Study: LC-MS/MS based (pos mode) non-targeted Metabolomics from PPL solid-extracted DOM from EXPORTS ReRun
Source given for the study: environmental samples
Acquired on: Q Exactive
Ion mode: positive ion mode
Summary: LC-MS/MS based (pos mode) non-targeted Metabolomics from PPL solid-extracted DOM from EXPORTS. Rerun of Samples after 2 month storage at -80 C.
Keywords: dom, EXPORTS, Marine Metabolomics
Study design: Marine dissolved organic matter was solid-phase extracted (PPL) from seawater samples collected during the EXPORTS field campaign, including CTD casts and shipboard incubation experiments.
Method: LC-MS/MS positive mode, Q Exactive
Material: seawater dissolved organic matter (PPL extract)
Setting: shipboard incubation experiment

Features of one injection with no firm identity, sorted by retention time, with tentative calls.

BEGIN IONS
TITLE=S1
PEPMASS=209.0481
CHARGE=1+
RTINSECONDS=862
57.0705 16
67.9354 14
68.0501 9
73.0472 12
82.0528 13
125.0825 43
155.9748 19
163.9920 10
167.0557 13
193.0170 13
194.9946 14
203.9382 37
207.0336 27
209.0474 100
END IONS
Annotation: Fragments with one fitting formula: 57.0705 C4H9+.

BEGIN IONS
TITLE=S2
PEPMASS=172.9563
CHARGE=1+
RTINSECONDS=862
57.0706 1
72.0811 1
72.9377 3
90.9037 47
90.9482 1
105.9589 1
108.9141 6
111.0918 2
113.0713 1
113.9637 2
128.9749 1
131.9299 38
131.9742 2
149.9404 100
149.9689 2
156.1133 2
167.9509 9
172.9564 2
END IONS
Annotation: Likely inorganic or metal-containing ion. Estimated probability 0.80.

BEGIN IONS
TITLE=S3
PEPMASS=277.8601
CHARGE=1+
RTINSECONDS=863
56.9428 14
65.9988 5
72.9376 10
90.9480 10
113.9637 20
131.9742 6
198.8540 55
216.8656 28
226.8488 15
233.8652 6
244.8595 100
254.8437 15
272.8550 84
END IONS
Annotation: Likely inorganic or metal-containing ion. Estimated probability 0.80.
